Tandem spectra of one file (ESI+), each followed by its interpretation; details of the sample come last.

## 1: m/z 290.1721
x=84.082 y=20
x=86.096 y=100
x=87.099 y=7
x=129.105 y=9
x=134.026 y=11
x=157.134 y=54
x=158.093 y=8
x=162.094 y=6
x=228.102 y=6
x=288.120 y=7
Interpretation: Tentative composition C12H24N3O5+. The call may need more than this one scan. Retention 0.4 min.
Annotated peaks: 84.082 = C5H10N+; 86.096 = C5H12N+; 157.134 = C8H17N2O+; 158.093 = C6H12N3O2+

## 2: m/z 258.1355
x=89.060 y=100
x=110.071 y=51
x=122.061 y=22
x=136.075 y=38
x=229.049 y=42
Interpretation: By mass alone: 122.061 C7H8NO+, 89.060 C4H9O2+. Possible markers: 89.060 (polyethylene glycol unit). Retention 1.0 min.

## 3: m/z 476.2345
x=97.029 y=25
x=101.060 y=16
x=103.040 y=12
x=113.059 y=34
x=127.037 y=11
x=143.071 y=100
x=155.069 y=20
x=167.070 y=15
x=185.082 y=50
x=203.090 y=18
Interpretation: C18H38NO13+; most likely C18H34O13 as [M+NH4]+. No structure assigned. Retention 0.5 min.
Annotated peaks: 97.029 = C5H5O2+; 101.060 = C5H9O2+; 103.040 = C4H7O3+; 113.059 = C6H9O2+; 143.071 = C7H11O3+; 155.069 = C8H11O3+; 167.070 = C9H11O3+; 185.082 = C9H13O4+; 203.090 = C9H15O5+

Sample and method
Organism or sample type: Homo sapiens
Acquired on: maXis
Preparation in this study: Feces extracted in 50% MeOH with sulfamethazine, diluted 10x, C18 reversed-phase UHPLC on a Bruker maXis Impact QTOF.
Method: C18 RP-UHPLC, Bruker maXis Impact
Clinical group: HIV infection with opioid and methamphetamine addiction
Extract: 50% methanol
Material: feces
Treatment: with buffer
Study: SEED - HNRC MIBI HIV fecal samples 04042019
Keywords: CMI, SEED, HIV, fecal, Human
